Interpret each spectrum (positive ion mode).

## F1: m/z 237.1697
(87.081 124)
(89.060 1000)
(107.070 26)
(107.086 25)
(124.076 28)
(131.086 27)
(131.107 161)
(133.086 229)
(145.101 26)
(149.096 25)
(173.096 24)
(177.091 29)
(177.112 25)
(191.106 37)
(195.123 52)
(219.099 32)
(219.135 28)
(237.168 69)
[M+H]+ of C11H24O5; best candidate, uncertain: 2-[2-[2-(2-propoxyethoxy)ethoxy]ethoxy]ethanol, CCCOCCOCCOCCOCCO. Likely class: Organooxygen compounds. Estimated probability 0.63. It comes off at 4.6 min.
Candidates for C11H24O5 [M+H]+, with the chance of each: 2-[2-[2-(2-propoxyethoxy)ethoxy]ethoxy]ethanol, CCCOCCOCCOCCOCCO: 0.63; none of these: 0.37
Peak formulas, by exact mass: 87.081 = C5H11O+; 89.060 = C4H9O2+; 131.107 = C7H15O2+; 133.086 = C6H13O3+; 195.123 = C8H19O5+; 237.168 = C11H25O5+ (precursor)

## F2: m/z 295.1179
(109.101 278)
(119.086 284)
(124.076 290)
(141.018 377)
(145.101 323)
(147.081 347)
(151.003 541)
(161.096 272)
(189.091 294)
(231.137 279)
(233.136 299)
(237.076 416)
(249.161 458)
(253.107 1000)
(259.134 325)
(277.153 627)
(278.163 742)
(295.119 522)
Likely formula C15H18O6 ([M+H]+, ion C15H19O6+). Estimated probability 0.77. It comes off at 4.4 min.
Peak formulas, by exact mass: 109.101 = C8H13+; 119.086 = C9H11+; 141.018 = C6H5O4+; 145.101 = C11H13+; 147.081 = C10H11O+; 161.096 = C11H13O+; 189.091 = C12H13O2+; 237.076 = C12H13O5+; 253.107 = C13H17O5+; 295.119 = C15H19O6+ (precursor)

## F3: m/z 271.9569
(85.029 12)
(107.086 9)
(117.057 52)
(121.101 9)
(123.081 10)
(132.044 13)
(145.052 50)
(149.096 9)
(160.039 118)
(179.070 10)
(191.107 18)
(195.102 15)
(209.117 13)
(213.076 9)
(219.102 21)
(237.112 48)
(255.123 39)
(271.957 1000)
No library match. No confident formula. It comes off at 4.5 min.

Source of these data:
Source given for the study: environmental samples
Instrument: Q Exactive
Study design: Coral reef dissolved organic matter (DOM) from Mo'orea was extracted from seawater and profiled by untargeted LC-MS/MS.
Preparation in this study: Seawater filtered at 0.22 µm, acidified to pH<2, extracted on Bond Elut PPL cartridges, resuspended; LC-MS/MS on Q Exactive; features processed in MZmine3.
Method: Q Exactive LC-MS/MS, PPL extract
Material: seawater DOM (PPL extract)
Setting: coral reef, Mo'orea
Data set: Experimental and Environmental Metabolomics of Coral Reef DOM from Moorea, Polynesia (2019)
